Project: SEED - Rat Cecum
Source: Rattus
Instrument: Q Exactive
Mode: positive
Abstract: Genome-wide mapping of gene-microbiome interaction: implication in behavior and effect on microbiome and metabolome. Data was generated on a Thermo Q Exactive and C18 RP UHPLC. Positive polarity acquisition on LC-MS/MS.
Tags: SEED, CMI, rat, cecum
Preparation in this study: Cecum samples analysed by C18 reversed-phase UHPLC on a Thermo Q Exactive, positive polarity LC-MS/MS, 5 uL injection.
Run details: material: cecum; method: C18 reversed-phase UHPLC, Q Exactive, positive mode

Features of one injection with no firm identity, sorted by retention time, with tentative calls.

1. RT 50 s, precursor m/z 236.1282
55.055 11 = C4H7+
101.060 11 = C5H9O2+
105.070 100 = C8H9+
134.096 12 = C9H12N+
137.107 43
218.094 49 = C13H14O3+•
218.113 7
221.896 7
236.128 100 = precursor
Assignment: Likely formula C13H17NO3 ([M+H]+, ion C13H18NO3+). Estimated probability 0.72.
Candidates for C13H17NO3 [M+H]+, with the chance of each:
- 4-hydroxy-1-(2-phenylethyl)pyrrolidine-2-carboxylic acid, O=C(O)C1CC(O)CN1CCc1ccccc1 0.10
- something else 0.90

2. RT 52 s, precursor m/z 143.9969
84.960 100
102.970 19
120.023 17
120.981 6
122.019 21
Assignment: Reads as inorganic or metal-containing ion. This scan alone may not settle the call. Estimated probability 0.78.

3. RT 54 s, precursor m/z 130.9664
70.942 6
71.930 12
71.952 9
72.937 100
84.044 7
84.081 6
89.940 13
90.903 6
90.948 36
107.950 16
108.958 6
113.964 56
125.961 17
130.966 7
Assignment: Reads as inorganic or metal-containing ion. Estimated probability 0.80.

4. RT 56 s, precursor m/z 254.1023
55.055 22 = C4H7+
101.060 29 = C5H9O2+
105.070 30 = C8H9+
112.039 7 = C5H6NO2+
140.034 94 = C6H6NO3+
141.037 5
154.050 100 = C7H8NO3+
236.128 53
254.103 21 = precursor
Assignment: Likely formula C12H15NO5 ([M+H]+, ion C12H16NO5+). Estimated probability 0.81.

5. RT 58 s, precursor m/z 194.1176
58.066 20 = C3H8N+
107.049 4 = C7H7O+ loss of C4H9NO
135.044 64 = C8H7O2+ loss of C3H9N
136.047 3
194.117 100 = precursor
Assignment: [M]+ of C11H16NO2; best candidate, uncertain: (4-carboxyphenyl)methyl-trimethylazanium, C[N+](C)(C)Cc1ccc(C(=O)O)cc1. Estimated probability 0.58.
Candidates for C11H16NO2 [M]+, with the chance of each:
- (4-carboxyphenyl)methyl-trimethylazanium, C[N+](C)(C)Cc1ccc(C(=O)O)cc1 0.58
- (3-carboxyphenyl)methyl-trimethylazanium, C[N+](C)(C)Cc1cccc(C(=O)O)c1 0.06
- something else 0.36

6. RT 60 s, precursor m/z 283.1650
54.919 2
55.055 3 = C4H7+
83.061 17 = C4H7N2+
101.060 8 = C5H9O2+
150.090 2
183.113 22 = C9H15N2O2+
257.313 2
283.165 100 = precursor
Assignment: Ion formula probably C14H23N2O4+. Estimated probability 0.62.
Candidates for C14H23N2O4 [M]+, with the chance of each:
- Cc1n(CCCCC(=O)O)cc[n+]1CCCCC(=O)O (in silico) 0.16
- something else 0.84

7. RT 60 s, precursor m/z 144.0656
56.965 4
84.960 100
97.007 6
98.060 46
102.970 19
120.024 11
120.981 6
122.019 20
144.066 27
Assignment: Ion formula probably C6H10NO3+. This spectrum alone may not be enough to confirm it. Some main peaks are unassigned, so the spectrum may be mixed.

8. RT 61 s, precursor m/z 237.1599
55.055 7 = C4H7+
57.014 6
86.070 7
101.059 14 = C5H9O2+
105.070 29 = C8H9+
137.107 27 = C8H13N2+
190.121 6
237.160 100 = precursor
Assignment: Ion formula C13H21N2O2+; adduct and structure open. This scan alone may not settle the call. Estimated probability 0.93.

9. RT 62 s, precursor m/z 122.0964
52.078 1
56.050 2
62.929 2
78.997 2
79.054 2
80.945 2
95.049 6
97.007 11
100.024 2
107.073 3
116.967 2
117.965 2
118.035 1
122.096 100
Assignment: Ion formula probably C8H12N+.

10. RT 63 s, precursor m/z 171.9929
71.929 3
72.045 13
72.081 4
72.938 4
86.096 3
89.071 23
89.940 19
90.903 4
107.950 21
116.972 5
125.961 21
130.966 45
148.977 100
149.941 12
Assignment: Reads as inorganic or metal-containing ion. Estimated probability 0.80.

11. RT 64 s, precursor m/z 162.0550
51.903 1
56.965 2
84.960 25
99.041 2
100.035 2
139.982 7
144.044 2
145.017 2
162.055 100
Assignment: Ion formula probably C9H8NO2+.

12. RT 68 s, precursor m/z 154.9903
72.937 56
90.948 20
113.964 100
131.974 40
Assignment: Reads as inorganic or metal-containing ion. Estimated probability 0.80.

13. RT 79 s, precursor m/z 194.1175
58.066 19 = C3H8N+
107.049 3 = C7H7O+ loss of C4H9NO
135.044 63 = C8H7O2+ loss of C3H9N
136.047 3
194.117 100 = precursor
Assignment: [M]+ of C11H16NO2; best candidate, uncertain: (4-carboxyphenyl)methyl-trimethylazanium, C[N+](C)(C)Cc1ccc(C(=O)O)cc1. Estimated probability 0.58.
Candidates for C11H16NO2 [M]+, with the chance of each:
- (4-carboxyphenyl)methyl-trimethylazanium, C[N+](C)(C)Cc1ccc(C(=O)O)cc1 0.58
- (3-carboxyphenyl)methyl-trimethylazanium, C[N+](C)(C)Cc1cccc(C(=O)O)c1 0.06
- something else 0.36

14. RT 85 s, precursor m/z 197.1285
62.093 4
84.081 29 = C5H10N+
126.919 4
130.086 10 = C6H12NO2+ (*CCCCC(N)C(=O)O)
134.096 100 = C9H12N+ loss of CH5NO2
197.129 16 = precursor
Assignment: [M+H]+ of C10H16N2O2, probably alpha-Amino-1H-pyrrole-1-hexanoic acid, NC(CCCCn1cccc1)C(=O)O. Likely class: Carboxylic acids and derivatives. Estimated probability 0.72.
Candidates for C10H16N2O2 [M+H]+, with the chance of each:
- alpha-Amino-1H-pyrrole-1-hexanoic acid, NC(CCCCn1cccc1)C(=O)O 0.72
- something else 0.28

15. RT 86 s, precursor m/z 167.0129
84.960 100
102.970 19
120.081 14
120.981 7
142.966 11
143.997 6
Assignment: Probably not a sample metabolite as such: calcium adduct ion, CaC5H7N2O2+. Estimated probability 0.86.

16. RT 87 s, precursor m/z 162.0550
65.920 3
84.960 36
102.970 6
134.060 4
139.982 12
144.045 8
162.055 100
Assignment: Ion formula probably C9H8NO2+.

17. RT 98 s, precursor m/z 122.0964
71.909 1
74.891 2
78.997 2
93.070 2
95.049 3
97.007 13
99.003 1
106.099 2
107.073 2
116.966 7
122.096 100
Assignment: Ion formula probably C8H12N+.

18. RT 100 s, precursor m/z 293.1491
69.013 5
144.081 100 = C10H10N+
185.108 25 = C12H13N2+
258.113 12 = C15H16NO3+ loss of H2O + NH3
293.147 11 = precursor
Assignment: Likely formula C15H20N2O4 ([M+H]+, ion C15H21N2O4+). Estimated probability 0.80.
Candidates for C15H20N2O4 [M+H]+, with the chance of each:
- 2-[2-(1H-indol-3-yl)ethylamino]oxane-3,4,5-triol, OC1COC(NCCc2c[nH]c3ccccc23)C(O)C1O 0.08
- OCC(O)C(O)C(O)C1NCCc2c1[nH]c1ccccc21 (in silico) 0.08
- something else 0.84

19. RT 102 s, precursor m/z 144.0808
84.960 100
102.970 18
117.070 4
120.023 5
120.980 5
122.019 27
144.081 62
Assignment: Ion formula probably C10H10N+. Some main peaks are unassigned, so the spectrum may be mixed.
